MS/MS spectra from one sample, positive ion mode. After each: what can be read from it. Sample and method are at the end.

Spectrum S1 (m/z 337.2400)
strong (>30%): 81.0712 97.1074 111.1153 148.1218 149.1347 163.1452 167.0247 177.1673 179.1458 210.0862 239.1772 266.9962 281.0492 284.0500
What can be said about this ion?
Formula: undetermined. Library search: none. Eluted at 464 s.

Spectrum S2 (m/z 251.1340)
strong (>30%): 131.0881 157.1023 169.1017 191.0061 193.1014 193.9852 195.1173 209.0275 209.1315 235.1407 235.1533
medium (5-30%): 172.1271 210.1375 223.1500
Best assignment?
By mass alone: 157.1023 C12H13+. Formula: undetermined. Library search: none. Eluted at 464 s.

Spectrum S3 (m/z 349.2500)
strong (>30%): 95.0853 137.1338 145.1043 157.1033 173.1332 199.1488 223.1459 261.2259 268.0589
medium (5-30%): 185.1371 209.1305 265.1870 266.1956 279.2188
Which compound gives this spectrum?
By mass alone: 173.1332 C13H17+, 95.0853 C7H11+. Formula: undetermined. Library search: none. Eluted at 464 s.

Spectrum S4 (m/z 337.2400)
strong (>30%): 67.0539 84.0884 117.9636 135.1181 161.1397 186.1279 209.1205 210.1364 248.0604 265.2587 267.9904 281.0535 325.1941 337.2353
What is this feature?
By mass alone: 161.1397 C6H17N4O+, 67.0539 C5H7+. Formula: undetermined. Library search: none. Eluted at 465 s.

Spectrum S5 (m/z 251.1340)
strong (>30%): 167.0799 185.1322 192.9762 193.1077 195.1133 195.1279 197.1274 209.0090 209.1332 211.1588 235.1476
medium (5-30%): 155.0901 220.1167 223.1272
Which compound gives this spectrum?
Formula: undetermined. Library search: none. Eluted at 466 s.

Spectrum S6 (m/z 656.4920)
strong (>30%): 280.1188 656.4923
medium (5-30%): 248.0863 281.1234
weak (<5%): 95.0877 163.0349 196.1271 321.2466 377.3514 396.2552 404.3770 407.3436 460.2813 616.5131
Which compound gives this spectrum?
Ion formula probably C39H68NaO6+. What was isolated is the M+1 isotope of that ion. Eluted at 467 s.

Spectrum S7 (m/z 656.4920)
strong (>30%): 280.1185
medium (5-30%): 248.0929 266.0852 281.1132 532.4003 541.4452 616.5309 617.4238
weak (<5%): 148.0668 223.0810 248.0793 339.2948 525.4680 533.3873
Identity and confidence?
Ion formula probably C39H68NaO6+. What was isolated is the M+1 isotope of that ion. Eluted at 468 s.

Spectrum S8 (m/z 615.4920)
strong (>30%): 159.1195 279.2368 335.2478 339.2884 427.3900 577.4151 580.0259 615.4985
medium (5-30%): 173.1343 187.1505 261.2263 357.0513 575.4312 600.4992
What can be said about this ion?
Formula: undetermined. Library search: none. Eluted at 468 s.

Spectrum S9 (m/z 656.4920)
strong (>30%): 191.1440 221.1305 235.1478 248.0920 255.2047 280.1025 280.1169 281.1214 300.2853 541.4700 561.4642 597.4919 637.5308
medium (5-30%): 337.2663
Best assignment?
Ion formula probably C39H68NaO6+. What was isolated is the M+1 isotope of that ion. Eluted at 469 s.

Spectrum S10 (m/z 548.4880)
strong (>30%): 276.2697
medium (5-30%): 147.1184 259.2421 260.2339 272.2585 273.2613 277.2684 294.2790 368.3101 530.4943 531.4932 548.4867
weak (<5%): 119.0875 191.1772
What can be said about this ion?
Formula candidates: C31H66NO6+ (35% of fragment height). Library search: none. Eluted at 469 s.

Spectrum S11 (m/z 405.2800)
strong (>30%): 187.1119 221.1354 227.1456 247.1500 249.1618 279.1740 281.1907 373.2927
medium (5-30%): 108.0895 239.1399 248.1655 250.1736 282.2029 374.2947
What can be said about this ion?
Ion formula probably C28H37O2+. Eluted at 470 s.

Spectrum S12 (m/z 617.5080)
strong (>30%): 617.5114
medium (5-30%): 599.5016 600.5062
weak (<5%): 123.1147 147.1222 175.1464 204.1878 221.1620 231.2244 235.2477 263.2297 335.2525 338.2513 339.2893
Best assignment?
Formula: undetermined. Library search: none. Eluted at 470 s.

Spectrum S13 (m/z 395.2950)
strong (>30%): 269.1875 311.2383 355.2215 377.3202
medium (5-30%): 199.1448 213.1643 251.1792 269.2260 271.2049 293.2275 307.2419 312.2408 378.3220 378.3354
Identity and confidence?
Ion formula probably C27H39O2+. This ion alone may not settle the call. Eluted at 471 s.

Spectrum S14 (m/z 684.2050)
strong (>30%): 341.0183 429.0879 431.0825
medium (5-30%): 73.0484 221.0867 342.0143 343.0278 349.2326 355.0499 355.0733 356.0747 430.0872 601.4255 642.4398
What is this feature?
Reads as siloxane background ion. A better scan would help confirm this. Confidence 0.93. Eluted at 471 s.

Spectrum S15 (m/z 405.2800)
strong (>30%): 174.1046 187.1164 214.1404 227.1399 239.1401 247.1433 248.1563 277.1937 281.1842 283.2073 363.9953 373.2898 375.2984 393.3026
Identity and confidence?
Formula: undetermined. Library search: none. Eluted at 471 s.

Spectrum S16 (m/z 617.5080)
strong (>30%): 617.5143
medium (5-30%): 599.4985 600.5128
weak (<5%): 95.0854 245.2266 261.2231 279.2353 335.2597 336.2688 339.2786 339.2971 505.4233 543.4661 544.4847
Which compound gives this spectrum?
Mass differences fit H2O to 599.4985. By mass alone: 95.0854 C7H11+. Formula: undetermined. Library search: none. Eluted at 472 s.

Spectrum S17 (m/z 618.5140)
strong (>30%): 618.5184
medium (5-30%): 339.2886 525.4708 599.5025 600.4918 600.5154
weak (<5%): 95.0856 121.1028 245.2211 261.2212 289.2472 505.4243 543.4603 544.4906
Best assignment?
By mass alone: 95.0856 C7H11+. Formula: undetermined. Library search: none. Eluted at 475 s.

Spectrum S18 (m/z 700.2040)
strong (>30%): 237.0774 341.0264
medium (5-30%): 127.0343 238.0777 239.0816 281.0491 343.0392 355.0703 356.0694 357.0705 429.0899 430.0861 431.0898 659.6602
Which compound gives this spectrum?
Reads as siloxane background ion. A better scan would help confirm this. Confidence 0.93. Eluted at 476 s.

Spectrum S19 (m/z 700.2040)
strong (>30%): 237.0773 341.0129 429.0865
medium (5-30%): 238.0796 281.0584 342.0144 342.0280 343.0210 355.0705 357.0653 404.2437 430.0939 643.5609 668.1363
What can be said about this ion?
Reads as siloxane background ion. A better scan would help confirm this. Confidence 0.93. Eluted at 476 s.

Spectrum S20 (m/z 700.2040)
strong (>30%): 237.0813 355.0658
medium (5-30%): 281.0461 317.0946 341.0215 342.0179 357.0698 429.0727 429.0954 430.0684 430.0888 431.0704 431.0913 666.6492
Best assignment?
Reads as siloxane background ion. A better scan would help confirm this. Confidence 0.93. Eluted at 477 s.

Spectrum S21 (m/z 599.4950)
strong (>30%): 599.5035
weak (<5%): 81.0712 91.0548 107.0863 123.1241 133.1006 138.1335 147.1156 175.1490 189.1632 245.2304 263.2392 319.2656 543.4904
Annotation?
By mass alone: 107.0863 C8H11+, 91.0548 C7H7+. Formula: undetermined. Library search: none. Eluted at 478 s.

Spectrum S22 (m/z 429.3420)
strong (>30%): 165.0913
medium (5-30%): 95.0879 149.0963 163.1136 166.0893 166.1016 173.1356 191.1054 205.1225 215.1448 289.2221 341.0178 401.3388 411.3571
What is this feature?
By mass alone: 149.0963 C10H13O+. Formula: undetermined. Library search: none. Eluted at 478 s.

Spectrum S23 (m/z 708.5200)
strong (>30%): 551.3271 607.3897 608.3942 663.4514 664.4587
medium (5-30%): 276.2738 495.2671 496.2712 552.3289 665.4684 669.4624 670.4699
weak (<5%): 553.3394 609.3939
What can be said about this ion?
Formula candidates: C44H70NO6+ (62% of fragment height). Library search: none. Eluted at 480 s.

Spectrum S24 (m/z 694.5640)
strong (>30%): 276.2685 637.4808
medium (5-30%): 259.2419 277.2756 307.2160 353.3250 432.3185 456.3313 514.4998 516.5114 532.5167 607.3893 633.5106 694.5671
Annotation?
Ion formula probably C41H76NO7+. Confidence 0.81. Eluted at 480 s.
Peak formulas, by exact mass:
  259.2419: C19H31+
  276.2685: C19H34N+
  456.3313: C25H46NO6+
  514.4998: C35H64NO+
  633.5106: C39H69O6+ (loss of C2H7NO)
  694.5671: C41H76NO7+ (precursor)

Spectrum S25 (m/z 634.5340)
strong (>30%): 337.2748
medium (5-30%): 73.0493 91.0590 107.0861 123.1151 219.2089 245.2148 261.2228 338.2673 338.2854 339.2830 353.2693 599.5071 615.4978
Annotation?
By mass alone: 107.0861 C8H11+. Formula: undetermined. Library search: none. Eluted at 480 s.

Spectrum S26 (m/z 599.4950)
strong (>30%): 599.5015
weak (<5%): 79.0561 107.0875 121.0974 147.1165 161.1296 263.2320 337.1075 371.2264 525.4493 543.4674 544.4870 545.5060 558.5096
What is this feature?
By mass alone: 147.1165 C11H15+, 121.0974 C4H13N2O2+. Formula: undetermined. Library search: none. Eluted at 480 s.

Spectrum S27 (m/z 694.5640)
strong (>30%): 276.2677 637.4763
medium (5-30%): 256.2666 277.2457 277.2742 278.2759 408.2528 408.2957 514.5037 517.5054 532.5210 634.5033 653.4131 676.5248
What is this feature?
Ion formula probably C41H76NO7+. Eluted at 481 s.

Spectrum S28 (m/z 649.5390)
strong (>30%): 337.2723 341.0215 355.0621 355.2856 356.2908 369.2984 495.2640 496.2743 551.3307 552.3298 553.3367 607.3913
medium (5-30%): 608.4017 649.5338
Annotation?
Formula: undetermined. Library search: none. Eluted at 481 s.

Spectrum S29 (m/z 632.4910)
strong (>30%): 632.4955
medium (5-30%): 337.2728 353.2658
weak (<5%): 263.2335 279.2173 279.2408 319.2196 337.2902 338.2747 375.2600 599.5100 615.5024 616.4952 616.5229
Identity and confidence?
Formula: undetermined. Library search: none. Eluted at 482 s.

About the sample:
Species: Lecanicillium psalliotae
Mass spectrometer: Xevo TQ MS
This injection: medium: oats; strain: H35
Dataset: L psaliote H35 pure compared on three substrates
